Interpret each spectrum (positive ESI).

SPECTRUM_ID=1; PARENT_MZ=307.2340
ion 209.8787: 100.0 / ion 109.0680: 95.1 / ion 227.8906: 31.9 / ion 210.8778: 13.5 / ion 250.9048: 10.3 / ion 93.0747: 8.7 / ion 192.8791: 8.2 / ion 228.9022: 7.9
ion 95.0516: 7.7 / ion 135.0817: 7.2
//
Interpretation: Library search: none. No formula scored well. Retention time: 297 s.

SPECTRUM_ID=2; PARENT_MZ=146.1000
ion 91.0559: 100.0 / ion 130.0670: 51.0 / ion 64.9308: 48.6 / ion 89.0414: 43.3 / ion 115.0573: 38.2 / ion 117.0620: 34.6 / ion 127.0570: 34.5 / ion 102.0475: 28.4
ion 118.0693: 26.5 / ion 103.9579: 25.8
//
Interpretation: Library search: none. No formula scored well. Precursor loses C2H4 to 118.0693, CH5N to 115.0573. Retention time: 348 s.

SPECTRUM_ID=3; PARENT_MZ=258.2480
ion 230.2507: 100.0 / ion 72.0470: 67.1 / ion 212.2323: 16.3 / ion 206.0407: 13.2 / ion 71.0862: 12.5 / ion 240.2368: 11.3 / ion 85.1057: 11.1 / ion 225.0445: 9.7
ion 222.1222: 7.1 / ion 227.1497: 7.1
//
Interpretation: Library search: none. No formula scored well. Precursor loses H2O to 240.2368. Retention time: 328 s.

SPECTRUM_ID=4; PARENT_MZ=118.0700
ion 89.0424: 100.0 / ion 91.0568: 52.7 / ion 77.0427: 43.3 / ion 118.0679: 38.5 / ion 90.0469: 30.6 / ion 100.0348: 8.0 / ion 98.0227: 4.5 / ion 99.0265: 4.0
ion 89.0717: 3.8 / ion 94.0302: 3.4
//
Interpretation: Ion formula probably C5H12NS+. This scan alone may not settle the call. Estimated probability 0.80. Retention time: 348 s.

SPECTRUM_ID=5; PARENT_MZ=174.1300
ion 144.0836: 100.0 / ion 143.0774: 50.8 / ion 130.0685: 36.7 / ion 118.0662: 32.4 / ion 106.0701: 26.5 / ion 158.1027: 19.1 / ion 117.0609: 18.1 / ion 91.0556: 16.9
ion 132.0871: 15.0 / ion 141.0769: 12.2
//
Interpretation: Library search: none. No formula scored well. Precursor loses C4H8 to 118.0662. By mass alone: 118.0662 C8H8N+, 91.0556 C7H7+. Often a marker: 91.0556 (benzyl or tropylium); isomers are possible. Retention time: 298 s.

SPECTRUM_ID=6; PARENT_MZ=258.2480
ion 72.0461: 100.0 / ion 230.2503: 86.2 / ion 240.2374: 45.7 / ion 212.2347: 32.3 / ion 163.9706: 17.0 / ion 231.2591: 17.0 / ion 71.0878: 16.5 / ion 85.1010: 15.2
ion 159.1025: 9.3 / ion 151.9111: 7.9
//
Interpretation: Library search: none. No formula scored well. Precursor loses H2O to 240.2374. Retention time: 317 s.

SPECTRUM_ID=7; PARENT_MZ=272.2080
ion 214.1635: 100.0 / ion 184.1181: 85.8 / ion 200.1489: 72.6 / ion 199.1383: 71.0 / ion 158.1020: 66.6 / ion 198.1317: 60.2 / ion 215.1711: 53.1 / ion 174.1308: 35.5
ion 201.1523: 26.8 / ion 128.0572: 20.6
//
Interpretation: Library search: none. No formula scored well. Retention time: 295 s.

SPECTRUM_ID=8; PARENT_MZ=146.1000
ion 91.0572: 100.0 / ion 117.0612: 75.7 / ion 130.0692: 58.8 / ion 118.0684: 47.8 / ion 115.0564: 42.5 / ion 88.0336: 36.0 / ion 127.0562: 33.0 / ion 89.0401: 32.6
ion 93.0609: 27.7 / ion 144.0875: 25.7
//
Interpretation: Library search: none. No formula scored well. Precursor loses C2H4 to 118.0684, CH5N to 115.0564. Retention time: 346 s.

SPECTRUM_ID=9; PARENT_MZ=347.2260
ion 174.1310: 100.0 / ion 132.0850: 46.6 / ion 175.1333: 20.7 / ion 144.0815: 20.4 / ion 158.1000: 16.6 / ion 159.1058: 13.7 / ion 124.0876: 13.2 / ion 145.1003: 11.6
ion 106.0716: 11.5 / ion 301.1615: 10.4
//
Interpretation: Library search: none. No formula scored well. By mass alone: 144.0815 C10H10N+, 124.0876 C6H10N3+. Retention time: 335 s.

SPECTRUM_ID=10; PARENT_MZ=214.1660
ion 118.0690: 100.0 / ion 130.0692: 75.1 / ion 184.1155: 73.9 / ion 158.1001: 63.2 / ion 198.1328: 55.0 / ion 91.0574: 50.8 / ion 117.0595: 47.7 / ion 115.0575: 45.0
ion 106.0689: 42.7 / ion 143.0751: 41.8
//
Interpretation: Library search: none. No formula scored well. Retention time: 349 s.

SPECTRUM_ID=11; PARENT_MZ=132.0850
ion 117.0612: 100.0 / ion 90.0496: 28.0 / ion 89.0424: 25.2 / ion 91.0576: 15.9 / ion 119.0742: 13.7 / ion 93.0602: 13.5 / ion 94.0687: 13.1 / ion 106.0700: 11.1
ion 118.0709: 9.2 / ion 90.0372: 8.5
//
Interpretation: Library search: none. Candidate ion formulas, none certain: C6H14NS+, score 0.83. Top candidate: [M+H]+ of C6H13NS. Assuming C6H14NS+: fragment formulas: 106.0700 C4H12NS+, 91.0576 C4H11S+, 89.0424 C4H9S+. Retention time: 347 s.

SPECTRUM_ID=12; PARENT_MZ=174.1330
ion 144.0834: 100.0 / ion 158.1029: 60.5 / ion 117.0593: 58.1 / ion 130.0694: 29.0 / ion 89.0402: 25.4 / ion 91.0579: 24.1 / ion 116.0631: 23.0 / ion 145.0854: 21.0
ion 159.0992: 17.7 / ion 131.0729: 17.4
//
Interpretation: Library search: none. No formula scored well. Retention time: 295 s.

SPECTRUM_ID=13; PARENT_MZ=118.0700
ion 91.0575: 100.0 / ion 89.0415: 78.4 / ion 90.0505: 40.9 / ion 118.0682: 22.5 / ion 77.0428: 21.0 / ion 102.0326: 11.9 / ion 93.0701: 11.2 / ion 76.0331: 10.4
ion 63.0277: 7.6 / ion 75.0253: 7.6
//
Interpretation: Ion formula probably C5H12NS+. This scan alone may not settle the call. Estimated probability 0.79. Retention time: 347 s.

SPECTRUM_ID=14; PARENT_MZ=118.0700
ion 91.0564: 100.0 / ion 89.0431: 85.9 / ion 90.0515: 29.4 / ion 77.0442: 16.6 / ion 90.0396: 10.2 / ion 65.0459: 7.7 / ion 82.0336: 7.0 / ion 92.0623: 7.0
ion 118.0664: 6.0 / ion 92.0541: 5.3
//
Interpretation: Ion formula probably C5H12NS+. This scan alone may not settle the call. Retention time: 349 s.

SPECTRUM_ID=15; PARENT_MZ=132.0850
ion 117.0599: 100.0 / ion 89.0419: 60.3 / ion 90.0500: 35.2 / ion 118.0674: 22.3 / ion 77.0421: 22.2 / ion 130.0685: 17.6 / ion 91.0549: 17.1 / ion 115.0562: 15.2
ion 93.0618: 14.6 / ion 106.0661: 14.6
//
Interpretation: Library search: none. No formula scored well. Retention time: 348 s.

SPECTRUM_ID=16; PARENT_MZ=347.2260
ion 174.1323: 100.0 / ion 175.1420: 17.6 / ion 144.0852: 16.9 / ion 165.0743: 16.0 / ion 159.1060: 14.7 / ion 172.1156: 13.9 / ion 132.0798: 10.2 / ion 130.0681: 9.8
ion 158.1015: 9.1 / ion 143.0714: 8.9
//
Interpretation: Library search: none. No formula scored well. By mass alone: 143.0714 C7H11O3+. Retention time: 334 s.

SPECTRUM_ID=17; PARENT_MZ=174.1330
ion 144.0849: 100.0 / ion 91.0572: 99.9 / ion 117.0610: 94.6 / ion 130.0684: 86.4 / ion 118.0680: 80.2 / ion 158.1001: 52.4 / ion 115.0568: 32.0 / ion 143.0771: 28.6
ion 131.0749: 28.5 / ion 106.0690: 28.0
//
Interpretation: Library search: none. No formula scored well. Precursor loses C5H8 to 106.0690. Retention time: 350 s.

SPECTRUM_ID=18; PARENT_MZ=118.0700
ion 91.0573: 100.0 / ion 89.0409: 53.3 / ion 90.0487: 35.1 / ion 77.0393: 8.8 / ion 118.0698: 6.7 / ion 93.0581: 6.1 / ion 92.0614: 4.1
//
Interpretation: Ion formula probably C5H12NS+. This scan alone may not settle the call. Estimated probability 0.82. Retention time: 341 s.

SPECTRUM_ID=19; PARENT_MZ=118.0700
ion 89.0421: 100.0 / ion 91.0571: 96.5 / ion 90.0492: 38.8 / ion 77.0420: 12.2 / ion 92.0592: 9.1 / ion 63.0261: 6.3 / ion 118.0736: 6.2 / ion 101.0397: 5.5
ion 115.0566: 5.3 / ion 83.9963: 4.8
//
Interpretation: Ion formula probably C5H12NS+. This scan alone may not settle the call. Retention time: 342 s.

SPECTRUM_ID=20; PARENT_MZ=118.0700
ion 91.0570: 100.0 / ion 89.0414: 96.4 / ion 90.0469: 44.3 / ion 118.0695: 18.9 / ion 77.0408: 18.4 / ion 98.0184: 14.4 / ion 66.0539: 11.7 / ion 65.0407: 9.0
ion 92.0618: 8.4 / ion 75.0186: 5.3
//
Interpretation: Ion formula probably C5H12NS+. This scan alone may not settle the call. Retention time: 342 s.

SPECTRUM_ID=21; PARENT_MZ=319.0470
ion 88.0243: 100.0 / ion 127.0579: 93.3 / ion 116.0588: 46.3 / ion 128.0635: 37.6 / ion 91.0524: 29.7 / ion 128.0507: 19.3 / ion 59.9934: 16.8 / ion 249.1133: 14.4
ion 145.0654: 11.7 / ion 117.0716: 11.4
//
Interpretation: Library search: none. No formula scored well. Retention time: 322 s.

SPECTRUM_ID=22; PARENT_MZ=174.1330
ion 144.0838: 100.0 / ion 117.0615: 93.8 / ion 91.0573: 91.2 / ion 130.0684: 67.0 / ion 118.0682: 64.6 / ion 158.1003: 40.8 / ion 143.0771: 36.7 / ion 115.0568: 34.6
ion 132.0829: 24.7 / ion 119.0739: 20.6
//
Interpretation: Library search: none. No formula scored well. Retention time: 340 s.

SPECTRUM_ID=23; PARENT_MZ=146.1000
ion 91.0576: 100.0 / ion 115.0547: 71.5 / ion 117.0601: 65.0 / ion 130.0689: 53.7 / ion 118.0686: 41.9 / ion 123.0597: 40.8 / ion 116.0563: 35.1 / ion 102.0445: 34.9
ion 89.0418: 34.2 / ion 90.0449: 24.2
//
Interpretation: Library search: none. No formula scored well. Precursor loses C2H4 to 118.0686. Retention time: 343 s.

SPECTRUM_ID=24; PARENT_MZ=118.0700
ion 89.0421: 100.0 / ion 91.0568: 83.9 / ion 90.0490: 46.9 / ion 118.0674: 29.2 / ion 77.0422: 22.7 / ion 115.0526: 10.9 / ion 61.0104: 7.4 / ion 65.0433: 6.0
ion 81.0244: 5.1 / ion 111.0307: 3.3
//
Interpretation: Ion formula probably C5H12NS+. This scan alone may not settle the call. Retention time: 347 s.

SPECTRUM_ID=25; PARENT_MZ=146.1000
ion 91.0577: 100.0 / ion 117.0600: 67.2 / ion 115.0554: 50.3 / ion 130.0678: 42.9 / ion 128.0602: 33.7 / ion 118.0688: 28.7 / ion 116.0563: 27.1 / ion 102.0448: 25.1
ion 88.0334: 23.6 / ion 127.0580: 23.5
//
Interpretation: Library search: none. No formula scored well. Precursor loses C2H4 to 118.0688. Retention time: 345 s.

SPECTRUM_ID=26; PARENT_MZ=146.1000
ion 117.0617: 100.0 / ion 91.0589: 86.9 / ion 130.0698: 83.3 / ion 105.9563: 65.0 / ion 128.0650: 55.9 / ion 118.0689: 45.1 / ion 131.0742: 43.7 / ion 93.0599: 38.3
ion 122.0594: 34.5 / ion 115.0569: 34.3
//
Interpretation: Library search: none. No formula scored well. Precursor loses C2H4 to 118.0689, CH5N to 115.0569. Retention time: 348 s.

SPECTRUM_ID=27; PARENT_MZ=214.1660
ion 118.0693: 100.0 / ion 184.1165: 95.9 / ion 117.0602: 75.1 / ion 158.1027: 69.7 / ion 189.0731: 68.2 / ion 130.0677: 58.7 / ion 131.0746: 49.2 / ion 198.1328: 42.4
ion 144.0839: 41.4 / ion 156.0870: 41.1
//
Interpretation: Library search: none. No formula scored well. Precursor loses C4H8 to 158.1027. Retention time: 348 s.

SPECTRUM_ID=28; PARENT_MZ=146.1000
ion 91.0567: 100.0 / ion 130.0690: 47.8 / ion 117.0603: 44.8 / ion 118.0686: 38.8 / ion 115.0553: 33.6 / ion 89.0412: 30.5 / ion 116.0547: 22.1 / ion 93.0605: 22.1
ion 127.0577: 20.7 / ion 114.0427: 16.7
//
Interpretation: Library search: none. No formula scored well. Precursor loses C2H4 to 118.0686. Retention time: 345 s.

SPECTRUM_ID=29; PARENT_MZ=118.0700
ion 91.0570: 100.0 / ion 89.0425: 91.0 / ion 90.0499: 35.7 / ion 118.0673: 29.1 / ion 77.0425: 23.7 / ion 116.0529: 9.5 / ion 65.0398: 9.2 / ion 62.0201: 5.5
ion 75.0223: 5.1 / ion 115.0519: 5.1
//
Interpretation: Ion formula probably C5H12NS+. This scan alone may not settle the call. Estimated probability 0.81. Retention time: 346 s.

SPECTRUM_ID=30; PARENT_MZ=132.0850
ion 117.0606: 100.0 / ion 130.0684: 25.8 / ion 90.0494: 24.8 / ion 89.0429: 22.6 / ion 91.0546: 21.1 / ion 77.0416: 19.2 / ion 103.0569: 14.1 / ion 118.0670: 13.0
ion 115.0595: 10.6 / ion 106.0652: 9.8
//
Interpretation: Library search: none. No formula scored well. Retention time: 343 s.

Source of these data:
Source: Bacillus velezensis
Mass spectrometer: Xevo G2 Q-Tof
Study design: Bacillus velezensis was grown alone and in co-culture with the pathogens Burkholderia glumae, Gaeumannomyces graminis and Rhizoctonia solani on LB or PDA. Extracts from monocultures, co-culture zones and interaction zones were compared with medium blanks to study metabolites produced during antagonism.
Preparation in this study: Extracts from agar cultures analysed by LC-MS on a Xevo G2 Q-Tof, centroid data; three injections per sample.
Medium: PDA
Treatment: monoculture (no co-culture partner)
Data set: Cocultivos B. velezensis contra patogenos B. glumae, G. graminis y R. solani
Tags: coculture
